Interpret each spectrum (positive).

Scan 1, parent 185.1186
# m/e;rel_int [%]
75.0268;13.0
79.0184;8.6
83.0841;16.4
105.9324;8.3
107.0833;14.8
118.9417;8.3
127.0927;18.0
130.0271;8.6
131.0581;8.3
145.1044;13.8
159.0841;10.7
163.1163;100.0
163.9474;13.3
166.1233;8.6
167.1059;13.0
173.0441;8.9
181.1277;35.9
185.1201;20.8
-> No confident match or formula. It comes off at 2.2 min.

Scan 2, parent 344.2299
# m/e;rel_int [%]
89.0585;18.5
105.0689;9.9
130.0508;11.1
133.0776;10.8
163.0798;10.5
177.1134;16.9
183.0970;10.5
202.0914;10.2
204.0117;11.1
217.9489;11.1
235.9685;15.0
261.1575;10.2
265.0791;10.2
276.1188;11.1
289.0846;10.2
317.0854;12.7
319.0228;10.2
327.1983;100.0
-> Best ion formula, uncertain: C14H34NO8+. A better scan would help confirm this. It comes off at 2.3 min.

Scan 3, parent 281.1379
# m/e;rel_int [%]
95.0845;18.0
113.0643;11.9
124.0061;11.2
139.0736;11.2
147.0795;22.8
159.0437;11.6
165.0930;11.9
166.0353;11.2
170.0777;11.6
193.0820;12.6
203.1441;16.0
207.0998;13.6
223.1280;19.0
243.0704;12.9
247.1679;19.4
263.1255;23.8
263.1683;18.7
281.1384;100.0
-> Likely formula C15H20O5 ([M+H]+, ion C15H21O5+). It comes off at 2.8 min.

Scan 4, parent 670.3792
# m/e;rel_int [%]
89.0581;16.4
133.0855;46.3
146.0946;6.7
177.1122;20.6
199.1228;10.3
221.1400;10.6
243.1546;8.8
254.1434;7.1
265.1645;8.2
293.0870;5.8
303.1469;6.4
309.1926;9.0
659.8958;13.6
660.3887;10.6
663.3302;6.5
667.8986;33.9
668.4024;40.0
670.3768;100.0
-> Best ion formula, uncertain: C32H57NNaO12+. This ion alone may not settle the call. It comes off at 3.8 min.

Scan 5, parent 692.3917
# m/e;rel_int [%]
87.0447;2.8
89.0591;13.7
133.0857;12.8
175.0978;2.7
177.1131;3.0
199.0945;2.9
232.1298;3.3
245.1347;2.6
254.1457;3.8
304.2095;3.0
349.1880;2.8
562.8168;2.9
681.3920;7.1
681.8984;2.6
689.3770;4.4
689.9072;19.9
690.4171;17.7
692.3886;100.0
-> Fragments with one fitting formula: 89.0591 C4H9O2+, 87.0447 C4H7O2+. Often a marker: 89.0591 (polyethylene glycol unit); isomers are possible. It comes off at 3.8 min.

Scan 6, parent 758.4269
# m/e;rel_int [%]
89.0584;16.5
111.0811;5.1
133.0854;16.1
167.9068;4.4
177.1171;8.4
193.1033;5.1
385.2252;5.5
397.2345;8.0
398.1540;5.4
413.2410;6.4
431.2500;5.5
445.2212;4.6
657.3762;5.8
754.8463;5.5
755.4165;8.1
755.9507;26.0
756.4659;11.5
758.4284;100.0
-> Best ion formula, uncertain: C36H65NNaO14+. This ion alone may not settle the call. It comes off at 3.8 min.

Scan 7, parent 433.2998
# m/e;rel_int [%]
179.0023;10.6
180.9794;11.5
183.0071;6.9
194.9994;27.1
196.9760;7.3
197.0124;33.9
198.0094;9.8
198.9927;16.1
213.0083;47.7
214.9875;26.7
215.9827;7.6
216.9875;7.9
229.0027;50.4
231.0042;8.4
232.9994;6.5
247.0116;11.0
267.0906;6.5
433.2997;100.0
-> Unknown. It comes off at 4.0 min.

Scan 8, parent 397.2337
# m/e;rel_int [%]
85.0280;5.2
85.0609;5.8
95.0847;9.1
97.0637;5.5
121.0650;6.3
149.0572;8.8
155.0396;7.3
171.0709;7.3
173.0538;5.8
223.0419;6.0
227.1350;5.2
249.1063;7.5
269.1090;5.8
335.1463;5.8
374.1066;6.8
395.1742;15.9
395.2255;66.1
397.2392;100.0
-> Fragments with one fitting formula: 121.0650 C8H9O+, 95.0847 C7H11+, 85.0280 C4H5O2+. It comes off at 4.2 min.

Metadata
Sample origin: Homo sapiens
Mass spectrometer: maXis
Study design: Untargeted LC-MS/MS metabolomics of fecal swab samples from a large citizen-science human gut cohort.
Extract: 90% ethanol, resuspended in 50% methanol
Material: feces
Clinical group: healthy
Project: AmericanGut3K dataset
